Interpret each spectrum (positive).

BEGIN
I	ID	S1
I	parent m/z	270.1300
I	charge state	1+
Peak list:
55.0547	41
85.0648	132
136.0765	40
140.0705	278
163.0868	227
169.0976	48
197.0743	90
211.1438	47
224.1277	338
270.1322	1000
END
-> Small ions: 85.0648 C5H9O+, 55.0547 C4H7+. tR 0.7 min.

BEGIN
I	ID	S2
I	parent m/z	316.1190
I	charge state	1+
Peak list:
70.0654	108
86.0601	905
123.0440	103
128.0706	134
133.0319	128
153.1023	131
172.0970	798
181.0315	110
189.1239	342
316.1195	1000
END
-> Small ions: 153.1023 C8H13N2O+, 128.0706 C6H10NO2+, 123.0440 C7H7O2+, 86.0601 C4H8NO+, 70.0654 C4H8N+. tR 0.7 min.

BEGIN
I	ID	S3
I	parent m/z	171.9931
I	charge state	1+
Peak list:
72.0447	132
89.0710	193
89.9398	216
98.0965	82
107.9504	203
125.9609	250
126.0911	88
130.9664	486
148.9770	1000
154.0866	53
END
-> Likely inorganic or metal-containing ion. tR 0.7 min.

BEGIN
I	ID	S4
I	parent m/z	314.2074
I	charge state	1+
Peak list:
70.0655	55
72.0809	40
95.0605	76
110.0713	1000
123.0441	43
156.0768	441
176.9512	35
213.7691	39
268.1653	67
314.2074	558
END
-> Ion C15H28N3O4+, likely [M+H]+ of C15H27N3O4; structure open. A better scan would help confirm this. tR 0.7 min.
Peak formulas, by exact mass: 314.2074 = C15H28N3O4+ (precursor) | 268.1653 = C13H22N3O3+ (C2H6O lost) | 156.0768 = C6H10N3O2+ | 123.0441 = C7H7O2+ | 110.0713 = C5H8N3+ | 95.0605 = C5H7N2+ | 70.0655 = C4H8N+

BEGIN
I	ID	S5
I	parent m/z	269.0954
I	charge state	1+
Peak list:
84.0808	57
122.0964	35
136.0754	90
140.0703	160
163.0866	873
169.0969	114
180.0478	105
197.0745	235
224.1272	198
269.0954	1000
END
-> Tentative formulas, best first: C12H17N2O3S+ (score 0.90, explains 90%). Top candidate: [M+H]+ of C12H16N2O3S. If C12H17N2O3S+: main product ions: 197.0745 C9H13N2OS+, 180.0478 C9H10NOS+, 169.0969 C8H13N2O2+, 163.0866 C9H11N2O+, 140.0703 C7H10NO2+, 136.0754 C8H10NO+, 84.0808 C5H10N+. tR 0.8 min.

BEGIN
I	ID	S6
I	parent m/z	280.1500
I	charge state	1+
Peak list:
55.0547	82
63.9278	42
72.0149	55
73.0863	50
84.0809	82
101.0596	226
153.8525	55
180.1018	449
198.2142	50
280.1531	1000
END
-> Small ions: 101.0596 C5H9O2+, 84.0809 C5H10N+, 55.0547 C4H7+. tR 0.8 min.

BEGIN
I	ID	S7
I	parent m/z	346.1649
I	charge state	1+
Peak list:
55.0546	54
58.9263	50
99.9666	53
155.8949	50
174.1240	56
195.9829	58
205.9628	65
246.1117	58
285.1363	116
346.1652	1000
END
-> Best ion formula, uncertain: C19H24NO5+. A better scan would help confirm this. tR 0.8 min.

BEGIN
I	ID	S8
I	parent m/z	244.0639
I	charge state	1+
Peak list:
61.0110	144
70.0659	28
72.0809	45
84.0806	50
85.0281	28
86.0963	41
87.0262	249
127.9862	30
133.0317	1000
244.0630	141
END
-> Best ion formula, uncertain: C10H14NO4S+. A better scan would help confirm this. tR 0.9 min.
Peak formulas, by exact mass: 244.0630 = C10H14NO4S+ (precursor) | 133.0317 = C5H9O2S+ | 87.0262 = C4H7S+ | 84.0806 = C5H10N+ | 72.0809 = C4H10N+ | 61.0110 = C2H5S+

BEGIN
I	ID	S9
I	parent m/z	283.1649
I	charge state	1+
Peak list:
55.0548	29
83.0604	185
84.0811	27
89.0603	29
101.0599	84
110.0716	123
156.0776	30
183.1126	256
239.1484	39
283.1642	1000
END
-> Best ion formula, uncertain: C14H23N2O4+. A better scan would help confirm this. tR 0.9 min.
Peak formulas, by exact mass: 283.1642 = C14H23N2O4+ (precursor) | 183.1126 = C9H15N2O2+ | 101.0599 = C5H9O2+ | 84.0811 = C5H10N+ | 83.0604 = C4H7N2+ | 55.0548 = C4H7+

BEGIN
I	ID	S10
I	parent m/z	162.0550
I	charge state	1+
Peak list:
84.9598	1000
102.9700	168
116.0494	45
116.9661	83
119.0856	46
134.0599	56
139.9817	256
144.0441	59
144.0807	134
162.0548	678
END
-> Best ion formula, uncertain: C9H8NO2+. Some main peaks are unassigned, so the spectrum may be mixed. tR 1.0 min.

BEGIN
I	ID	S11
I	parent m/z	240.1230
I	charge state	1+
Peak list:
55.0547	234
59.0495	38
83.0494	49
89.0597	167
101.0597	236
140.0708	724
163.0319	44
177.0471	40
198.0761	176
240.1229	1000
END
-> The ion is C12H18NO4+. A better scan would help confirm this. tR 1.0 min.
Peak formulas, by exact mass: 240.1229 = C12H18NO4+ (precursor) | 198.0761 = C9H12NO4+ (C3H6 lost) | 140.0708 = C7H10NO2+ | 101.0597 = C5H9O2+ | 89.0597 = C4H9O2+ | 83.0494 = C5H7O+ | 59.0495 = C3H7O+ | 55.0547 = C4H7+

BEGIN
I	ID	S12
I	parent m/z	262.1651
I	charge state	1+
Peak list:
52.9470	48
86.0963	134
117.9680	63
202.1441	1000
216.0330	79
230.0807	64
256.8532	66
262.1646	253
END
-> Best ion formula, uncertain: C12H24NO5+. tR 1.0 min.
Peak formulas, by exact mass: 262.1646 = C12H24NO5+ (precursor) | 202.1441 = C10H20NO3+ (C2H4O2 lost) | 86.0963 = C5H12N+

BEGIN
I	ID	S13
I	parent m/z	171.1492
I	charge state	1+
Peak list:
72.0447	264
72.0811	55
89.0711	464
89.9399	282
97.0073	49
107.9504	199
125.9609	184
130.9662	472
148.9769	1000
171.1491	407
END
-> Best ion formula, uncertain: C9H19N2O+. Some main peaks are unassigned, so the spectrum may be mixed. tR 1.0 min.

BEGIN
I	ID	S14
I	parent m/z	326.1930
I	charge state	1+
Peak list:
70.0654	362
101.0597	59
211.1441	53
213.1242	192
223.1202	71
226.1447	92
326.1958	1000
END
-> Small ions: 101.0597 C5H9O2+, 70.0654 C4H8N+. tR 1.0 min.

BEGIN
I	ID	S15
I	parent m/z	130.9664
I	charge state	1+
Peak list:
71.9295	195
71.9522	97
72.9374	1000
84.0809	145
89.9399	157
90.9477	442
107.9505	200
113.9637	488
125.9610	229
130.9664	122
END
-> Likely inorganic or metal-containing ion. tR 1.1 min.

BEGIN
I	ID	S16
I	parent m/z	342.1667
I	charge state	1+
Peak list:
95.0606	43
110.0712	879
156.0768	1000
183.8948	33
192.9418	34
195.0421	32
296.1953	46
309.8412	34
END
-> Best ion formula, uncertain: C15H24N3O6+. A better scan would help confirm this. tR 1.1 min.
Peak formulas, by exact mass: 156.0768 = C6H10N3O2+ | 110.0712 = C5H8N3+ | 95.0606 = C5H7N2+

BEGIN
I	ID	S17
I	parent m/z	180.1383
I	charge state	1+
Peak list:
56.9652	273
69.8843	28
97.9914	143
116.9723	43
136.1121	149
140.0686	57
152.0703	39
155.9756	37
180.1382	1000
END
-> Best ion formula, uncertain: C11H18NO+. A better scan would help confirm this. tR 1.1 min.

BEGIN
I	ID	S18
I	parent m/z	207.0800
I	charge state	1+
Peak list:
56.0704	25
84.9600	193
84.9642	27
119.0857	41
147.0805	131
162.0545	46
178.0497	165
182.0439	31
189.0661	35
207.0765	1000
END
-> Reads as calcium adduct ion (CaC9H15N2O+). tR 1.1 min.

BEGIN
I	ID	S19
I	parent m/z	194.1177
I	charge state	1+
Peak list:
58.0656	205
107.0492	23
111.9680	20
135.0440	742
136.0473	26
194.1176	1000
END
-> Ion C11H16NO2+, likely [M]+ of C11H16NO2; structure open. tR 1.1 min.
Peak formulas, by exact mass: 194.1176 = C11H16NO2+ (precursor) | 135.0440 = C8H7O2+ (C3H9N lost) | 58.0656 = C3H8N+
Structure candidates for C11H16NO2 [M]+, most likely first: 50% (4-carboxyphenyl)methyl-trimethylazanium, C[N+](C)(C)Cc1ccc(C(=O)O)cc1 | 6% (3-carboxyphenyl)methyl-trimethylazanium, C[N+](C)(C)Cc1cccc(C(=O)O)c1 | 44% other

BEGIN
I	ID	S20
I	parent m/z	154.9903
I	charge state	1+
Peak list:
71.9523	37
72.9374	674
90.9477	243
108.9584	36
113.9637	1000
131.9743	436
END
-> Likely inorganic or metal-containing ion. tR 1.2 min.

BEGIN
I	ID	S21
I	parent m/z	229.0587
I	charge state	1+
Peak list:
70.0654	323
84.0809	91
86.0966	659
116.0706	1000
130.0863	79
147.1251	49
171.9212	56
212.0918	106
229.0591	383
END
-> Small ions: 116.0706 C5H10NO2+, 70.0654 C4H8N+. tR 1.2 min.

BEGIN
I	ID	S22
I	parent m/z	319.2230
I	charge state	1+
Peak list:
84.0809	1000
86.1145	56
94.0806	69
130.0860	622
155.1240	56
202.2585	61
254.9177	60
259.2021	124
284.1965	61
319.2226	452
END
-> Ion C15H31N2O5+, likely [M+H]+ of C15H30N2O5; structure open. Class: Carboxylic acids and derivatives. tR 1.2 min.
Peak formulas, by exact mass: 319.2226 = C15H31N2O5+ (precursor) | 259.2021 = C13H27N2O3+ (C2H4O2 lost) | 130.0860 = C6H12NO2+ | 84.0809 = C5H10N+
Structure candidates for C15H30N2O5 [M+H]+, most likely first: 35% Pegvaliase, COCCOCCCCCC(=O)NCCCCC(N)C(=O)O | 65% other

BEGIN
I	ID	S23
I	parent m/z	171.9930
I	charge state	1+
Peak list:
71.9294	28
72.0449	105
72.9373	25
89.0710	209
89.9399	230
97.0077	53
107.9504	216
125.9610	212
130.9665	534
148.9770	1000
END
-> Likely inorganic or metal-containing ion. tR 1.3 min.

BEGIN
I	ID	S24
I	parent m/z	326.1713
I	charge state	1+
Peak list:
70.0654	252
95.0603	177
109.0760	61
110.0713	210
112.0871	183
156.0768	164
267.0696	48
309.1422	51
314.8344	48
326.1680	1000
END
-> Tentative formulas, best first: C15H24N3O5+ (score 0.87, explains 68%). Top candidate: [M+H]+ of C15H23N3O5. If C15H24N3O5+: peaks explained: 156.0768 C6H10N3O2+, 112.0871 C5H10N3+, 110.0713 C5H8N3+, 109.0760 C6H9N2+, 95.0603 C5H7N2+, 70.0654 C4H8N+. tR 1.3 min.

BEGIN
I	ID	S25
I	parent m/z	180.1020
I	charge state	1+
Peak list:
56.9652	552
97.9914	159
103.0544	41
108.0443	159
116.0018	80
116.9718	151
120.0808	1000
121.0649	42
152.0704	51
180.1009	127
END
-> Tentatively Methyl l-phenylalaninate, COC(=O)C(N)Cc1ccccc1 (C10H13NO2, [M+H]+). tR 1.3 min.
Peak formulas, by exact mass: 180.1009 = C10H14NO2+ (precursor) | 152.0704 = C8H10NO2+ (C2H4 lost) | 121.0649 = C8H9O+ (C2H5NO lost) | 120.0808 = C8H10N+ (C2H4O2 lost) | 108.0443 = C6H6NO+ (C4H8O lost) | 103.0544 = C8H7+ (C2H7NO2 lost)
Structure candidates for C10H13NO2 [M+H]+, most likely first: 59% Methyl l-phenylalaninate, COC(=O)C(N)Cc1ccccc1 | 41% other

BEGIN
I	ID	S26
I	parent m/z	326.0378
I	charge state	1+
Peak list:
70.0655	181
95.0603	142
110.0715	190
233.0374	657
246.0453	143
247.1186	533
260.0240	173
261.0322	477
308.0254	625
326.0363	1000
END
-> [M+H]+ of C11H11N5O3S2, probably Urothion, CSc1c(C(O)CO)sc2nc3nc(N)[nH]c(=O)c3nc12. tR 1.4 min.
Peak formulas, by exact mass: 326.0363 = C11H12N5O3S2+ (precursor) | 261.0322 = C10H7N5O2S+• | 260.0240 = C10H6N5O2S+ (CH6OS lost) | 246.0453 = C10H8N5OS+ (CH4O2S lost) | 110.0715 = C5H8N3+ | 95.0603 = C5H7N2+ | 70.0655 = C4H8N+
Structure candidates for C11H11N5O3S2 [M+H]+, most likely first: 73% Urothion, CSc1c(C(O)CO)sc2nc3nc(N)[nH]c(=O)c3nc12 | 27% other

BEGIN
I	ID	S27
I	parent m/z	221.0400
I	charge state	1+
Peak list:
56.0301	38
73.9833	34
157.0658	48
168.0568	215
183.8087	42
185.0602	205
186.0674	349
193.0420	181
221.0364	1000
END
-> Reads as calcium adduct ion (CaC11H14Cl+). tR 1.4 min.

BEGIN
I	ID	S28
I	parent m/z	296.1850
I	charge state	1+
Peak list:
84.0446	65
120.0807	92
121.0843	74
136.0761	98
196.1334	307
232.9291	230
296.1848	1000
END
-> Ion C16H26NO4+, likely [M+H]+ of C16H25NO4; structure open. A better scan would help confirm this. tR 1.4 min.
Peak formulas, by exact mass: 296.1848 = C16H26NO4+ (precursor) | 196.1334 = C11H18NO2+ | 136.0761 = C8H10NO+ | 120.0807 = C8H10N+ | 84.0446 = C4H6NO+

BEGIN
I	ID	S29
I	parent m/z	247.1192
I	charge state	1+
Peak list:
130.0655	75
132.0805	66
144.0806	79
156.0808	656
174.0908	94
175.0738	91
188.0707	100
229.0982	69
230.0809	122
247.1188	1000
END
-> Tentative formulas, best first: C12H15N4O2+ (score 0.89, explains 78%). If C12H15N4O2+: main product ions: 188.0707 C11H10NO2+, 174.0908 C11H12NO+, 156.0808 C11H10N+, 144.0806 C10H10N+, 132.0805 C9H10N+, 130.0655 C9H8N+. tR 1.4 min.

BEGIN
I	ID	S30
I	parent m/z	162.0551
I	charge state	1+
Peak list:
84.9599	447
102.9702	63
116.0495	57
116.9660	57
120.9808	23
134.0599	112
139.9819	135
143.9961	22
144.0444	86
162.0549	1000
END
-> Best ion formula, uncertain: C9H8NO2+. tR 1.5 min.

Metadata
Sample origin: Mus musculus
Acquired on: Q Exactive
Run details: method: C18 reverse phase, positive mode, Q Exactive; time: surgery; strain: C57BL/6N; extract: methanol-water (1:1); treatment: MV; material: stool; latitude and longitude as deposited: 42.06 N, 87.67 W; sleep: sleep deprivation
Project: ONR Primary - Stool
Keywords: sleep, GNPS, ONR, Stool, Metabolomics
Repository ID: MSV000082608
